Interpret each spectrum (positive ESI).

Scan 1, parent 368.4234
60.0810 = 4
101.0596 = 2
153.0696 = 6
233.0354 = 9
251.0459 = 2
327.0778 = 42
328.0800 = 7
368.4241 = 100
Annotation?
Ion formula probably C25H54N+. Retention 11.3 min.

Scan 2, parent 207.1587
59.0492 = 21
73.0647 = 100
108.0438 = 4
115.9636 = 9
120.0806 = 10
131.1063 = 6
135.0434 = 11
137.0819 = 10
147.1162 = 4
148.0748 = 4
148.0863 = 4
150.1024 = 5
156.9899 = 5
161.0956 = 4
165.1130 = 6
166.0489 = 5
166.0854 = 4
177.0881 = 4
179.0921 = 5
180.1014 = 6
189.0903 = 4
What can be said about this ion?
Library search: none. Tentative formulas, best first: C10H23O4+ (score 0.15, explains 30%). Low-mass fragments fit 165.1130 C8H13N4+, 150.1024 C8H12N3+, 137.0819 C6H9N4+, 131.1063 C7H15O2+, 120.0806 C8H10N+, 73.0647 C4H9O+, 59.0492 C3H7O+. Retention 11.6 min.

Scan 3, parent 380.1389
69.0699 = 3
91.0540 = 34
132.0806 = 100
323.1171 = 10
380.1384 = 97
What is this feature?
Likely Benzomalvin B, CN1C(=O)c2ccccc2-n2c(nc3ccccc3c2=O)C1=Cc1ccccc1 (C24H17N3O2, [M+H]+). Likely class: Pyrimidodiazepines. Retention 11.4 min.
Chance of each structure for C24H17N3O2 [M+H]+: Benzomalvin B, CN1C(=O)c2ccccc2-n2c(nc3ccccc3c2=O)C1=Cc1ccccc1: 72% | something else: 28%
Peak assignments: 380.1384 C24H18N3O2+ (precursor) | 323.1171 C22H15N2O+ | 132.0806 C9H10N+ | 91.0540 C7H7+ benzyl/tropylium

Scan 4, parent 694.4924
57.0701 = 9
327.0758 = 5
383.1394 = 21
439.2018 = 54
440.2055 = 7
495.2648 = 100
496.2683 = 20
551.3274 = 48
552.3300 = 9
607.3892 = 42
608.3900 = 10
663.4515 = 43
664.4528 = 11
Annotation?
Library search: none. No confident formula. Losses from the precursor: CH5N to 663.4515. Low-mass fragments fit 57.0701 C4H9+. Retention 11.4 min.

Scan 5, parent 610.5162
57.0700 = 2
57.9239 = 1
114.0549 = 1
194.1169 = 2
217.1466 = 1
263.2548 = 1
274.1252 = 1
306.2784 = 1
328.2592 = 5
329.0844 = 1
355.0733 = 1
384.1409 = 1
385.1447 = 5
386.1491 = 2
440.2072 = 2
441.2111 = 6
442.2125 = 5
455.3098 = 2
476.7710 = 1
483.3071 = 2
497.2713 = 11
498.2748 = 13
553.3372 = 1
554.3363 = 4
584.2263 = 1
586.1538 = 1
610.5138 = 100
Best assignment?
The ion is C38H69NNaO3+. This ion alone may not settle the call. Retention 11.5 min.

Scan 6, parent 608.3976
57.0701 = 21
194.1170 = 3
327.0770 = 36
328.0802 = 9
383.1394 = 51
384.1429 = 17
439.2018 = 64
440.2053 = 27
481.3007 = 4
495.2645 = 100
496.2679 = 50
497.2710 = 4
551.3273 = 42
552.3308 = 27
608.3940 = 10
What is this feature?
Ion formula probably C31H54N5O7+. The call may need more than this one scan. Retention 11.4 min.

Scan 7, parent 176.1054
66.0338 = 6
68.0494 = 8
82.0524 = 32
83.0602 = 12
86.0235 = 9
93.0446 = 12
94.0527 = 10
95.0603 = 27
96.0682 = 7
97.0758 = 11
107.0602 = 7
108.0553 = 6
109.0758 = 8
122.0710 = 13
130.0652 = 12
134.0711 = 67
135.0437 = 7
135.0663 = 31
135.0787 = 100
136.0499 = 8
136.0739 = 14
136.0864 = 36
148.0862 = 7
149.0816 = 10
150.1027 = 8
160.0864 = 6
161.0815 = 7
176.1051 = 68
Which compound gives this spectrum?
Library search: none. No confident formula. Low-mass fragments fit 161.0815 C8H9N4+, 160.0864 C9H10N3+, 149.0816 C7H9N4+, 148.0862 C8H10N3+, 136.0864 C7H10N3+, 135.0663 C6H7N4+, 134.0711 C7H8N3+, 130.0652 C9H8N+, 122.0710 C6H8N3+, 109.0758 C6H9N2+, 108.0553 C5H6N3+, 107.0602 C6H7N2+, 68.0494 C4H6N+, 66.0338 C4H4N+. Retention 11.6 min.

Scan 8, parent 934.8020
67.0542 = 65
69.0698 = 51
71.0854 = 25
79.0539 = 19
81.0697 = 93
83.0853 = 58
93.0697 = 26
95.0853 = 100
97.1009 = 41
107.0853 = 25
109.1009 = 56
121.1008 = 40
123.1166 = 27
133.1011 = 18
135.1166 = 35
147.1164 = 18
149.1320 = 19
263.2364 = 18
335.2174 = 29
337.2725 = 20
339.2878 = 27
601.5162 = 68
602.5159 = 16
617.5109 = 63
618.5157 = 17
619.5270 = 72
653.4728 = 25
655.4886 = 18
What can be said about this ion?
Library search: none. No confident formula. Low-mass fragments fit 149.1320 C11H17+, 147.1164 C11H15+, 135.1166 C10H15+, 133.1011 C10H13+, 123.1166 C9H15+, 121.1008 C9H13+, 109.1009 C8H13+, 107.0853 C8H11+, 97.1009 C7H13+, 95.0853 C7H11+, 93.0697 C7H9+, 83.0853 C6H11+, 81.0697 C6H9+, 79.0539 C6H7+, 71.0854 C5H11+, 69.0698 C5H9+, 67.0542 C5H7+. Retention 11.6 min.

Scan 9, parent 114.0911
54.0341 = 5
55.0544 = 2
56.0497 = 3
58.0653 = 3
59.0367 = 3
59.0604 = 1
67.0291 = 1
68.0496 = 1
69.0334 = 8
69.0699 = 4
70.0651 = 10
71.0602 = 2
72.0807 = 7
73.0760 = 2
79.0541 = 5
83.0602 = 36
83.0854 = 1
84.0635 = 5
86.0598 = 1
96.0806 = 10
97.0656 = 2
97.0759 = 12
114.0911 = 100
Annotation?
C6H12NO+; most likely C6H11NO as [M+H]+. No structure assigned. Retention 11.6 min.

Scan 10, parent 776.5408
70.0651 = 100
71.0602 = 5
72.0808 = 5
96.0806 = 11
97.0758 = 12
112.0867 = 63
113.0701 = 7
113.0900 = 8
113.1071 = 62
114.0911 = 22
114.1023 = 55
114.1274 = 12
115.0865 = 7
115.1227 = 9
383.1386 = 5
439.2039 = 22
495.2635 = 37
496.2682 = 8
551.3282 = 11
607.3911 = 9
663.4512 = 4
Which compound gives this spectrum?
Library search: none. No confident formula. Low-mass fragments fit 115.1227 C6H15N2+, 115.0865 C5H11N2O+, 114.1274 C7H16N+, 114.1023 C5H12N3+, 114.0911 C6H12NO+, 113.1071 C6H13N2+, 112.0867 C5H10N3+, 97.0758 C5H9N2+, 96.0806 C6H10N+, 70.0651 C4H8N+. Retention 11.4 min.

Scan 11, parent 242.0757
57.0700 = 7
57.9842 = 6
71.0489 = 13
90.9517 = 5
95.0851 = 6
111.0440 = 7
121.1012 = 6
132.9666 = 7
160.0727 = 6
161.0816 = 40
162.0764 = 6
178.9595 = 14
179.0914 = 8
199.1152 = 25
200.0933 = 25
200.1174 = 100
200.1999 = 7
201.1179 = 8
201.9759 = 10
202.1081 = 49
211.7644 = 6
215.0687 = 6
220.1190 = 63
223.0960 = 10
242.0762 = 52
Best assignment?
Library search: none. No confident formula. Low-mass fragments fit 111.0440 C6H7O2+, 71.0489 C4H7O+, 57.0700 C4H9+. Retention 11.5 min.

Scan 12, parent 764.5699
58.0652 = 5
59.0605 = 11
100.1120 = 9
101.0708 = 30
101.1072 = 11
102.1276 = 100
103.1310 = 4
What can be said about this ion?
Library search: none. No confident formula. Low-mass fragments fit 102.1276 C6H16N+, 101.1072 C5H13N2+, 101.0708 C4H9N2O+, 100.1120 C6H14N+, 59.0605 C2H7N2+. Retention 11.4 min.

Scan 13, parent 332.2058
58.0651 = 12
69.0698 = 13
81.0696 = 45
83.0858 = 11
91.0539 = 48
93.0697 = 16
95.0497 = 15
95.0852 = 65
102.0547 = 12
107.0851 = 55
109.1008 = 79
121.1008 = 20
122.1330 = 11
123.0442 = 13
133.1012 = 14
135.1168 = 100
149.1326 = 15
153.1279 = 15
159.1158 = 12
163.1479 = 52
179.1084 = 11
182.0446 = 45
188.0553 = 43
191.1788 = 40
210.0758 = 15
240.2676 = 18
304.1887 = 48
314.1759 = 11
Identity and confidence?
Ion formula probably C16H30NO6+. Retention 11.6 min.
Peak assignments: 191.1788 C14H23+ | 188.0553 C7H10NO5+ | 182.0446 C8H8NO4+ | 163.1479 C12H19+ | 159.1158 C12H15+ | 153.1279 C10H17O+ | 149.1326 C11H17+ | 135.1168 C10H15+ | 133.1012 C10H13+ | 123.0442 C7H7O2+ | 121.1008 C9H13+ | 109.1008 C8H13+ | 107.0851 C8H11+ | 102.0547 C4H8NO2+ | 95.0852 C7H11+ | 95.0497 C6H7O+ | 93.0697 C7H9+ | 91.0539 C7H7+ | 83.0858 C6H11+ | 81.0696 C6H9+ | 69.0698 C5H9+ | 58.0651 C3H8N+

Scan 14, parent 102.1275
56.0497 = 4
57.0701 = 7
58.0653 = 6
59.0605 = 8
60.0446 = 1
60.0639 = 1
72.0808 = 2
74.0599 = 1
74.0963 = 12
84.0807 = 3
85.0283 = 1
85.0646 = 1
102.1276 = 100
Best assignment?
Tentatively Triethylamine, CCN(CC)CC (C6H15N, [M+H]+). Likely class: Organonitrogen compounds. Retention 11.4 min.
Chance of each structure for C6H15N [M+H]+: Triethylamine, CCN(CC)CC: 61% | N,N-dimethylbutylamine, CCCCN(C)C: 4% | hexylamine, CCCCCCN: 3% | something else: 32%
Peak assignments: 102.1276 C6H16N+ (precursor) | 74.0963 C4H12N+ | 72.0808 C4H10N+ | 58.0653 C3H8N+ | 57.0701 C4H9+

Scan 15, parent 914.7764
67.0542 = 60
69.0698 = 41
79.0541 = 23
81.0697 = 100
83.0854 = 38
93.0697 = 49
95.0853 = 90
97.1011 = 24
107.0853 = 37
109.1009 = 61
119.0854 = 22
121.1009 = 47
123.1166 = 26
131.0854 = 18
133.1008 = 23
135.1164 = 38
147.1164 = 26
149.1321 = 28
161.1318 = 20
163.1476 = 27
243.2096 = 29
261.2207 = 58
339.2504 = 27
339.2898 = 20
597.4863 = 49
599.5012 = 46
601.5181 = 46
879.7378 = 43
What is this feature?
C57H104NO7+; most likely C57H100O7 as [M+NH4]+. No structure assigned. Retention 11.6 min.
Peak assignments: 601.5181 C39H69O4+ | 599.5012 C39H67O4+ | 597.4863 C39H65O4+ | 339.2898 C21H39O3+ | 261.2207 C18H29O+ | 243.2096 C18H27+ | 163.1476 C12H19+ | 161.1318 C12H17+ | 149.1321 C11H17+ | 147.1164 C11H15+ | 135.1164 C10H15+ | 133.1008 C10H13+ | 131.0854 C10H11+ | 123.1166 C9H15+ | 121.1009 C9H13+ | 119.0854 C9H11+ | 109.1009 C8H13+ | 107.0853 C8H11+ | 97.1011 C7H13+ | 95.0853 C7H11+ | 93.0697 C7H9+ | 83.0854 C6H11+ | 81.0697 C6H9+ | 79.0541 C6H7+ | 69.0698 C5H9+ | 67.0542 C5H7+

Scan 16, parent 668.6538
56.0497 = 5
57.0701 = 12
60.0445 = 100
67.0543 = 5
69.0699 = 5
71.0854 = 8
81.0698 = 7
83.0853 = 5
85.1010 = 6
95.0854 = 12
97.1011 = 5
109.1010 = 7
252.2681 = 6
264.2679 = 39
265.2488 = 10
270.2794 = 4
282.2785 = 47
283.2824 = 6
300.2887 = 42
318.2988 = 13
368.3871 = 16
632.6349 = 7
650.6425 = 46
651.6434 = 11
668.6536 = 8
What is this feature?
Likely the lipid Cer 42:0;O3 (C42H85NO4, [M+H]+). Retention 11.5 min.
Peak assignments: 668.6536 C42H86NO4+ (precursor) | 650.6425 C42H84NO3+ | 632.6349 C42H82NO2+ | 368.3871 C24H50NO+ | 318.2988 C18H40NO3+ | 300.2887 C18H38NO2+ | 282.2785 C18H36NO+ | 270.2794 C17H36NO+ | 264.2679 C18H34N+ | 252.2681 C17H34N+ | 109.1010 C8H13+ | 97.1011 C7H13+ | 95.0854 C7H11+ | 85.1010 C6H13+ | 83.0853 C6H11+ | 81.0698 C6H9+ | 71.0854 C5H11+ | 69.0699 C5H9+ | 67.0543 C5H7+ | 60.0445 C2H6NO+ | 57.0701 C4H9+ | 56.0497 C3H6N+

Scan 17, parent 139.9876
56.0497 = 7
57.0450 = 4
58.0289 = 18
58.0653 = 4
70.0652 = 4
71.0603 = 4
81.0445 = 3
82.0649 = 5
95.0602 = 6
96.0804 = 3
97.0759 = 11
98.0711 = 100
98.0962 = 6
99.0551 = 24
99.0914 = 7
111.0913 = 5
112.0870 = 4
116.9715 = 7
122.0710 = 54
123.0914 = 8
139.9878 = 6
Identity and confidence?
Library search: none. No confident formula. Retention 11.5 min.

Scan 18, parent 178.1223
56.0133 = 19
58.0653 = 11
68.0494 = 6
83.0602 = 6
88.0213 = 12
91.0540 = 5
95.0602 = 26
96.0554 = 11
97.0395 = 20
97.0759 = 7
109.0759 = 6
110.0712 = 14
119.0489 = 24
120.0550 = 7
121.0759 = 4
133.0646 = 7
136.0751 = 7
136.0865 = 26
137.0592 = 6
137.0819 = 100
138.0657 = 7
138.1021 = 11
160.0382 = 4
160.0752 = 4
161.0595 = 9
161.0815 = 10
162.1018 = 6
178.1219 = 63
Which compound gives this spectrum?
Ion formula probably C11H16NO+. Retention 11.6 min.

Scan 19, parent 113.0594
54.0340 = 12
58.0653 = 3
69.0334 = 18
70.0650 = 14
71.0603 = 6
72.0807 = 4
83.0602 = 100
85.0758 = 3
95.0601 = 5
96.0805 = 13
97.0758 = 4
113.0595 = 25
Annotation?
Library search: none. No confident formula. Low-mass fragments fit 83.0602 C4H7N2+, 71.0603 C3H7N2+, 69.0334 C4H5O+, 54.0340 C3H4N+. Retention 11.5 min.

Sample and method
Source: Alternaria
Instrument: Q Exactive
Preparation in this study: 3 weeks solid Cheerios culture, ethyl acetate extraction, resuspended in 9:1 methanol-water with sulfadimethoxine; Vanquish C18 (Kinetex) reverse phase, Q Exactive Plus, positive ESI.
Time: 3 weeks
Method: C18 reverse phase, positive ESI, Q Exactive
Extract: ethyl acetate
Material: fungal culture extract
Project: Chemical and Genetic Fungal Diversity
